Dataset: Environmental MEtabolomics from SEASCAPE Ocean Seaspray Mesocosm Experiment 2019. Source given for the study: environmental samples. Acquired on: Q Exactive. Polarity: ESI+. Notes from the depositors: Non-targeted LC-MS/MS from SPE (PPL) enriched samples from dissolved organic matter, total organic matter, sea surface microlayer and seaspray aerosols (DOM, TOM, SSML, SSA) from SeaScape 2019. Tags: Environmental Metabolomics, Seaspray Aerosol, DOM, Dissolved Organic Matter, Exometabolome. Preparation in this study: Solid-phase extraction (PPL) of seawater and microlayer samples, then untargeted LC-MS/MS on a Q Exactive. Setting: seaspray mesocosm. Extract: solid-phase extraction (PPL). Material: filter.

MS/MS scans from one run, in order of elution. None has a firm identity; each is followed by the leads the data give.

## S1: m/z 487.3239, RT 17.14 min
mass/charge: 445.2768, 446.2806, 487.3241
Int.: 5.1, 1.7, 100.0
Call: The ion is C24H48NaO8+.
Structure candidates for C24H48O8 [M+Na]+, most likely first: CCCCCCCCC(=O)OCCOCCOCCOCCOCCOCCOC(C)C, p=0.08 | C=CCOCCOCCOCCOCCOCCOCCOCCOCCCCCCC, p=0.04 | C=CCOCC(C)OCC(C)OCC(C)OCC(C)OCC(C)OCC(C)OCC(C)O (in silico), p=0.03 | none of these, p=0.85
Peaks: m/z 487.3241 C24H48NaO8+ (precursor) | m/z 445.2768 C21H42NaO8+ loss of C3H6

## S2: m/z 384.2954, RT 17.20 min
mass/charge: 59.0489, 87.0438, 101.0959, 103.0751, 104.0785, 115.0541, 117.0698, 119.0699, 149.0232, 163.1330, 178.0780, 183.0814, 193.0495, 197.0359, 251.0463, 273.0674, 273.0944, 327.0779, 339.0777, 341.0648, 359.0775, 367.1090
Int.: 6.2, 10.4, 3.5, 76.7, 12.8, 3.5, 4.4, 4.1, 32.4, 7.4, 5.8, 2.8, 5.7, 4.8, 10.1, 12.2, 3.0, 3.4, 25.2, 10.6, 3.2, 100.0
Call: The ion is C18H42NO7+. A better scan would help confirm this. Much of the strong signal is not assigned to this ion.

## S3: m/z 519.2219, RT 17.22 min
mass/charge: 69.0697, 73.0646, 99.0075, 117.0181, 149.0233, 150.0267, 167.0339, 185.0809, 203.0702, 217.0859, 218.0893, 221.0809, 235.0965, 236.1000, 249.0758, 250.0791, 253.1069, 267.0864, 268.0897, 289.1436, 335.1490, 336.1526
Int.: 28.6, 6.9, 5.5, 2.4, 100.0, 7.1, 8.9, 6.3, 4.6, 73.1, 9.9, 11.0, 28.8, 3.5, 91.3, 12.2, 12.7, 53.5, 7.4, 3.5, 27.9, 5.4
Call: Candidate ion formulas, none certain: C21H36N4O9P+ (score 0.10, explains 100%). Fragments with one fitting formula: 99.0075 C4H3O3+, 73.0646 C4H9O+, 69.0697 C5H9+.

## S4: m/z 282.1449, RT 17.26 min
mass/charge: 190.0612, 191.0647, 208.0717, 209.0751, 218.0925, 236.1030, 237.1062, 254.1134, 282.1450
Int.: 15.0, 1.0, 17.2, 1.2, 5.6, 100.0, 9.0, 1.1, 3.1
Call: [M+H]+ of C13H19N3O4; best candidate, uncertain: CCOC(=O)C(=CNc1cc(C)nn1C)C(=O)OCC.
Structure candidates for C13H19N3O4 [M+H]+, most likely first: CCOC(=O)C(=CNc1cc(C)nn1C)C(=O)OCC, p=0.52 | CCOC(=O)C(=CNc1ccnn1CC)C(=O)OCC, p=0.06 | CCOC(=O)Nc1cc(NC(=O)OCC)c(C)nc1C, p=0.05 | none of these, p=0.37
Peaks: m/z 282.1450 C13H20N3O4+ (precursor) | m/z 236.1030 C11H14N3O3+ loss of C2H6O | m/z 218.0925 C11H12N3O2+ loss of C2H8O2 | m/z 208.0717 C9H10N3O3+ loss of C4H10O

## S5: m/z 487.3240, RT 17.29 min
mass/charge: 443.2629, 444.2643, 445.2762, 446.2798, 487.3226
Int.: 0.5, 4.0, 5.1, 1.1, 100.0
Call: The ion is C24H48NaO8+.

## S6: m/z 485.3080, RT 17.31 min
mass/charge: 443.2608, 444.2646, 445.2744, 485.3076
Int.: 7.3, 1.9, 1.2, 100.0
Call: Best ion formula, uncertain: C24H46NaO8+. A better scan would help confirm this.
Peaks: m/z 485.3076 C24H46NaO8+ (precursor) | m/z 443.2608 C21H40NaO8+ loss of C3H6

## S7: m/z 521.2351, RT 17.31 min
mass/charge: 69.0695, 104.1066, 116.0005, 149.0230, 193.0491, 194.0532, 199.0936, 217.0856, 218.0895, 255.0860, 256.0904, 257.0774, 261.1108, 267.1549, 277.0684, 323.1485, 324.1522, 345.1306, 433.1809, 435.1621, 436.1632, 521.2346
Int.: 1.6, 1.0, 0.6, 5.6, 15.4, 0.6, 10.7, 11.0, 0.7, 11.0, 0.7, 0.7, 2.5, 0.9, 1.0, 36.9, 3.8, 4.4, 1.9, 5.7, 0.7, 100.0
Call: No annotation.

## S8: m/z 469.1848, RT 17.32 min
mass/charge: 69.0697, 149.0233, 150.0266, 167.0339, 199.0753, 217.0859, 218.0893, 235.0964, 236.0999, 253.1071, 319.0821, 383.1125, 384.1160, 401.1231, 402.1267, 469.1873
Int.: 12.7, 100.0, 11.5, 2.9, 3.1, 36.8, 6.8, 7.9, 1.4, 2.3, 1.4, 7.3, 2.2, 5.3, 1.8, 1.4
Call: Best ion formula, uncertain: C26H29O8+.
Peaks: m/z 469.1873 C26H29O8+ (precursor) | m/z 401.1231 C21H21O8+ loss of C5H8 | m/z 383.1125 C21H19O7+ loss of C5H10O | m/z 235.0964 C13H15O4+ | m/z 217.0859 C13H13O3+ | m/z 149.0233 C8H5O3+ | m/z 69.0697 C5H9+

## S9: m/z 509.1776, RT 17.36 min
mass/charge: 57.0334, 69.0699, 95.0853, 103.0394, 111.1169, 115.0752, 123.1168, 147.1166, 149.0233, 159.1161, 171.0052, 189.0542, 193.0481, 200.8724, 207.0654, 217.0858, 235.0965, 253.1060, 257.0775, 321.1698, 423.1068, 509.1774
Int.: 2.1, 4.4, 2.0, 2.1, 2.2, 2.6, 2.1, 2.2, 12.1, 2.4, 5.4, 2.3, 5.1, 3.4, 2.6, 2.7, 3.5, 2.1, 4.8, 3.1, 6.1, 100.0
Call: Best ion formula, uncertain: C26H30NaO9+.
Peaks: m/z 509.1774 C26H30NaO9+ (precursor) | m/z 321.1698 C18H25O5+ | m/z 257.0775 C13H14NaO4+ | m/z 253.1060 C13H17O5+ | m/z 235.0965 C13H15O4+ | m/z 217.0858 C13H13O3+ | m/z 207.0654 C11H11O4+ | m/z 189.0542 C11H9O3+ | m/z 159.1161 C12H15+ | m/z 149.0233 C8H5O3+ | m/z 147.1166 C11H15+ | m/z 123.1168 C9H15+ | m/z 115.0752 C6H11O2+ | m/z 111.1169 C8H15+ | m/z 103.0394 C4H7O3+ | m/z 95.0853 C7H11+ | m/z 69.0699 C5H9+ | m/z 57.0334 C3H5O+

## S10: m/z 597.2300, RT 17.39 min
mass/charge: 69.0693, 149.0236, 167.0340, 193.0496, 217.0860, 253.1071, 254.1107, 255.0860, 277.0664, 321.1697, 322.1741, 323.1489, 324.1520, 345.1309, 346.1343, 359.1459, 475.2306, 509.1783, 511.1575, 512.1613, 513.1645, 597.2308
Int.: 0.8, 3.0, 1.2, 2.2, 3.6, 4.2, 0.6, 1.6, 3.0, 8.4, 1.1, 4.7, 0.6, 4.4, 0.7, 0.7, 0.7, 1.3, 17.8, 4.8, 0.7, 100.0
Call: Likely formula C30H38O11 ([M+Na]+, ion C30H38NaO11+). Another ion of the same compound would help confirm this.
Peaks: m/z 597.2308 C30H38NaO11+ (precursor) | m/z 511.1575 C25H28NaO10+ loss of C5H10O | m/z 509.1783 C26H30NaO9+ loss of C4H8O2 | m/z 345.1309 C17H22NaO6+ | m/z 323.1489 C17H23O6+ | m/z 321.1697 C18H25O5+ | m/z 255.0860 C12H15O6+ | m/z 253.1071 C13H17O5+ | m/z 217.0860 C13H13O3+ | m/z 193.0496 C10H9O4+ | m/z 167.0340 C8H7O4+ | m/z 149.0236 C8H5O3+ | m/z 69.0693 C5H9+

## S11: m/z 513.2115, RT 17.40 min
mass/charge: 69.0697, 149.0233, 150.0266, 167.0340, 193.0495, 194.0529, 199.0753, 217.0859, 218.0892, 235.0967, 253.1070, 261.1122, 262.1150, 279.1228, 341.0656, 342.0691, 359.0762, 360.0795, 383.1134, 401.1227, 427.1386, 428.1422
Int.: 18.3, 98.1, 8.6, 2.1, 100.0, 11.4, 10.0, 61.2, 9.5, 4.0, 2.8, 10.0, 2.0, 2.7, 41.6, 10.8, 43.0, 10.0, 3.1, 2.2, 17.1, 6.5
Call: Best ion formula, uncertain: C28H33O9+.
Peaks: m/z 427.1386 C23H23O8+ loss of C5H10O | m/z 359.0762 C18H15O8+ | m/z 341.0656 C18H13O7+ | m/z 261.1122 C15H17O4+ | m/z 217.0859 C13H13O3+ | m/z 199.0753 C13H11O2+ | m/z 193.0495 C10H9O4+ | m/z 149.0233 C8H5O3+ | m/z 69.0697 C5H9+

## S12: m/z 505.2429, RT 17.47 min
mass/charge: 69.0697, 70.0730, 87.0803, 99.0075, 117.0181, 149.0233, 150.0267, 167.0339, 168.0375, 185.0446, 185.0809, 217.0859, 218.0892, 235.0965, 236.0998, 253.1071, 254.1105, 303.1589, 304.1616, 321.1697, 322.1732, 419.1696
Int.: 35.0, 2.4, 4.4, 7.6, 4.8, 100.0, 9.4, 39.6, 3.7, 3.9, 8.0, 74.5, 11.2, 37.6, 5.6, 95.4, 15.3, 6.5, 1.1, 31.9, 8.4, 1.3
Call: Best ion formula, uncertain: C27H37O9+.
Peaks: m/z 321.1697 C18H25O5+ | m/z 303.1589 C18H23O4+ | m/z 253.1071 C13H17O5+ | m/z 235.0965 C13H15O4+ | m/z 217.0859 C13H13O3+ | m/z 185.0809 C9H13O4+ | m/z 167.0339 C8H7O4+ | m/z 149.0233 C8H5O3+ | m/z 117.0181 C4H5O4+ | m/z 99.0075 C4H3O3+ | m/z 87.0803 C5H11O+ | m/z 69.0697 C5H9+

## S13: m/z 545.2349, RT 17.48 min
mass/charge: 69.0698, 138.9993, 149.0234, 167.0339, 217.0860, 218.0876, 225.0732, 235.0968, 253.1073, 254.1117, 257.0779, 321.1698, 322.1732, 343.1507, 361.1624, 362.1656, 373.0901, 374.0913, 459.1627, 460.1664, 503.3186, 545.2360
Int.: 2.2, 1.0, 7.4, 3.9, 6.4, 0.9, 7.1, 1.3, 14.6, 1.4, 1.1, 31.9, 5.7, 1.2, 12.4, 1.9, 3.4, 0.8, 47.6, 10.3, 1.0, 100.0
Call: Likely formula C27H38O10 ([M+Na]+, ion C27H38NaO10+).
Peaks: m/z 545.2360 C27H38NaO10+ (precursor) | m/z 459.1627 C22H28NaO9+ loss of C5H10O | m/z 373.0901 C17H18NaO8+ | m/z 361.1624 C18H26NaO6+ | m/z 321.1698 C18H25O5+ | m/z 253.1073 C13H17O5+ | m/z 225.0732 C9H14NaO5+ | m/z 217.0860 C13H13O3+ | m/z 167.0339 C8H7O4+ | m/z 149.0234 C8H5O3+ | m/z 69.0698 C5H9+

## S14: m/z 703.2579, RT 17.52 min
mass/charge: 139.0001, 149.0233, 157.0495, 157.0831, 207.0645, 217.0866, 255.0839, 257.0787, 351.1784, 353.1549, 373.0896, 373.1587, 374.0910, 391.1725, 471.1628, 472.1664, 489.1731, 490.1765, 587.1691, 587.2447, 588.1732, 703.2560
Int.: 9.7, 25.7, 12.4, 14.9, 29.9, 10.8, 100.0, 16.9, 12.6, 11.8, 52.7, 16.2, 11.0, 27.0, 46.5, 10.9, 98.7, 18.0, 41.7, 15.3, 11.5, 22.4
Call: Likely formula C33H44O15 ([M+Na]+, ion C33H44NaO15+).
Peaks: m/z 703.2560 C33H44NaO15+ (precursor) | m/z 587.2447 C29H40NaO11+ | m/z 489.1731 C23H30NaO10+ | m/z 471.1628 C23H28NaO9+ | m/z 391.1725 C19H28NaO7+ | m/z 373.1587 C28H21O+ | m/z 373.0896 C17H18NaO8+ | m/z 351.1784 C17H28NaO6+ | m/z 257.0787 C13H14NaO4+ | m/z 255.0839 C10H16NaO6+ | m/z 217.0866 C13H13O3+ | m/z 207.0645 C11H11O4+ | m/z 157.0831 C6H14NaO3+ | m/z 157.0495 C7H9O4+ | m/z 149.0233 C8H5O3+ | m/z 139.0001 C4H4NaO4+

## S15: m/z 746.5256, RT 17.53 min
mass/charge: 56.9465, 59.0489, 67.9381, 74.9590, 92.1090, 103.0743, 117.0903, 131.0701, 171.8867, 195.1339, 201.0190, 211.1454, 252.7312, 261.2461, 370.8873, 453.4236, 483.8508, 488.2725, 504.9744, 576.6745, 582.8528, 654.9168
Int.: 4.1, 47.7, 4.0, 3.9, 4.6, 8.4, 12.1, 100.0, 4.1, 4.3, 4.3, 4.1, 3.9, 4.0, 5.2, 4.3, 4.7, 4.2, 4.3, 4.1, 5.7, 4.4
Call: Fragments with one fitting formula: 131.0701 C6H11O3+, 59.0489 C3H7O+.

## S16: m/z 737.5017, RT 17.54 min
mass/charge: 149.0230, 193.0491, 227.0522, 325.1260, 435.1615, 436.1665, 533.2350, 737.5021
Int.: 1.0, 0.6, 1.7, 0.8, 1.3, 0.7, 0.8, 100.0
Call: [M+Na]+ of C36H74O13, probably PPG (12), CC(O)COC(C)COC(C)COC(C)COC(C)COC(C)COC(C)COC(C)COC(C)COC(C)COC(C)COC(C)CO. Likely class: Organooxygen compounds. Another ion of the same compound would help confirm this.
Peaks: m/z 737.5021 C36H74NaO13+ (precursor) | m/z 193.0491 C10H9O4+ | m/z 149.0230 C8H5O3+

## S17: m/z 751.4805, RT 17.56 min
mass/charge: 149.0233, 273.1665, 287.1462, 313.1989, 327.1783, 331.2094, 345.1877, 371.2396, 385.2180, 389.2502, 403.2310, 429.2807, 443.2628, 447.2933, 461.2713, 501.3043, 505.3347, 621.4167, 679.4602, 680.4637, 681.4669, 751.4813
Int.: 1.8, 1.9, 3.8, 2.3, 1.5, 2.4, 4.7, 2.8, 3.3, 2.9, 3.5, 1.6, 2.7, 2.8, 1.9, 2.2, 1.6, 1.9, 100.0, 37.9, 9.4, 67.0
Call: Likely formula C36H72O14 ([M+Na]+, ion C36H72NaO14+). Another ion of the same compound would help confirm this.
Peaks: m/z 751.4813 C36H72NaO14+ (precursor) | m/z 345.1877 C15H30NaO7+

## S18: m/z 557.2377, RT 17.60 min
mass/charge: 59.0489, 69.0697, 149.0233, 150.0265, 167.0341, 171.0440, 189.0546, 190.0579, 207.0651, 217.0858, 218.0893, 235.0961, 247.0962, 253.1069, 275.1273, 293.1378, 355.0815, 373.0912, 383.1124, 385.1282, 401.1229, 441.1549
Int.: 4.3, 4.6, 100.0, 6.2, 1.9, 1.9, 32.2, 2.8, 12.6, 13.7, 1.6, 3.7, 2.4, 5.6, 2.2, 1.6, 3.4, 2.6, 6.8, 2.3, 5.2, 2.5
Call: Best ion formula, uncertain: C30H37O10+.
Peaks: m/z 401.1229 C21H21O8+ | m/z 383.1124 C21H19O7+ | m/z 253.1069 C13H17O5+ | m/z 217.0858 C13H13O3+ | m/z 207.0651 C11H11O4+ | m/z 189.0546 C11H9O3+ | m/z 149.0233 C8H5O3+ | m/z 69.0697 C5H9+ | m/z 59.0489 C3H7O+

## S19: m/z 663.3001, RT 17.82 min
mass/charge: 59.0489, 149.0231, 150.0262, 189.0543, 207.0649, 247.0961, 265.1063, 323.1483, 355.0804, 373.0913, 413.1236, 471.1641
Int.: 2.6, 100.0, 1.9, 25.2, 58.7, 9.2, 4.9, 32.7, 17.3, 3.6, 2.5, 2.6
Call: Likely formula C34H46O13 ([M+H]+, ion C34H47O13+). Likely class: Carboxylic acids and derivatives.
Peaks: m/z 355.0804 C19H15O7+ | m/z 323.1483 C17H23O6+ | m/z 265.1063 C14H17O5+ | m/z 247.0961 C14H15O4+ | m/z 207.0649 C11H11O4+ | m/z 189.0543 C11H9O3+ | m/z 149.0231 C8H5O3+

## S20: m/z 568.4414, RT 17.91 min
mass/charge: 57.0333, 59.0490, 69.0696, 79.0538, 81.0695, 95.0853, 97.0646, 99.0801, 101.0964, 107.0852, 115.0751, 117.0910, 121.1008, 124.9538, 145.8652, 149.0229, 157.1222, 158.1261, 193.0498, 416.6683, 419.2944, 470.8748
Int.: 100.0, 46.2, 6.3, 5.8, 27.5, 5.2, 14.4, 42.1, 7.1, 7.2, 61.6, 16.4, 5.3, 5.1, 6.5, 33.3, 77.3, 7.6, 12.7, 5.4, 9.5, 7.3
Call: Likely formula C29H58O9 ([M+NH4]+, ion C29H62NO9+). Likely class: Organooxygen compounds.
Peaks: m/z 193.0498 C10H9O4+ | m/z 157.1222 C9H17O2+ | m/z 149.0229 C8H5O3+ | m/z 121.1008 C9H13+ | m/z 117.0910 C6H13O2+ | m/z 115.0751 C6H11O2+ | m/z 107.0852 C8H11+ | m/z 101.0964 C6H13O+ | m/z 99.0801 C6H11O+ | m/z 97.0646 C6H9O+ | m/z 95.0853 C7H11+ | m/z 81.0695 C6H9+ | m/z 79.0538 C6H7+ | m/z 69.0696 C5H9+ | m/z 59.0490 C3H7O+ | m/z 57.0333 C3H5O+

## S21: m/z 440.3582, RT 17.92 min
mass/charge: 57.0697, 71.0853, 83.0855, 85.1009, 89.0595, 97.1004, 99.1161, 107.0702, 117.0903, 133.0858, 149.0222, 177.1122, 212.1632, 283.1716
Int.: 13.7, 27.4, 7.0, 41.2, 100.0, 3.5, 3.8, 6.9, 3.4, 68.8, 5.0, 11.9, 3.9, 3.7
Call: [M+NH4]+ of C22H46O7; a weak lead is CCCCCCCCCCOCCOCCOCCOCCOCCOCCO or something close to it. Likely class: Organooxygen compounds.
Structure candidates for C22H46O7 [M+NH4]+, most likely first: CCCCCCCCCCOCCOCCOCCOCCOCCOCCO, p=0.48 | CC(C)CCCCCCCOCCOCCOCCOCCOCCOCCO, p=0.06 | none of these, p=0.46
Peaks: m/z 177.1122 C8H17O4+ | m/z 133.0858 C6H13O3+ | m/z 107.0702 C4H11O3+ | m/z 89.0595 C4H9O2+ | m/z 85.1009 C6H13+ | m/z 83.0855 C6H11+ | m/z 71.0853 C5H11+ | m/z 57.0697 C4H9+

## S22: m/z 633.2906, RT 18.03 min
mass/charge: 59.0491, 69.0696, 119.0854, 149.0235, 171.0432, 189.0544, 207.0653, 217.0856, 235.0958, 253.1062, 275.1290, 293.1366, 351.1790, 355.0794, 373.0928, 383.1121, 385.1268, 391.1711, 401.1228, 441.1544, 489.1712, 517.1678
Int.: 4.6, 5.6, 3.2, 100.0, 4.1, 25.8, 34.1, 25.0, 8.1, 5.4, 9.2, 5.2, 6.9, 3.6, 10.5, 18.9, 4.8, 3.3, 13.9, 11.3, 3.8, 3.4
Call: Best ion formula, uncertain: C33H45O12+.
Peaks: m/z 441.1544 C24H25O8+ | m/z 401.1228 C21H21O8+ | m/z 385.1268 C21H21O7+ | m/z 383.1121 C21H19O7+ | m/z 351.1790 C19H27O6+ | m/z 253.1062 C13H17O5+ | m/z 235.0958 C13H15O4+ | m/z 217.0856 C13H13O3+ | m/z 207.0653 C11H11O4+ | m/z 189.0544 C11H9O3+ | m/z 171.0432 C11H7O2+ | m/z 149.0235 C8H5O3+ | m/z 69.0696 C5H9+ | m/z 59.0491 C3H7O+
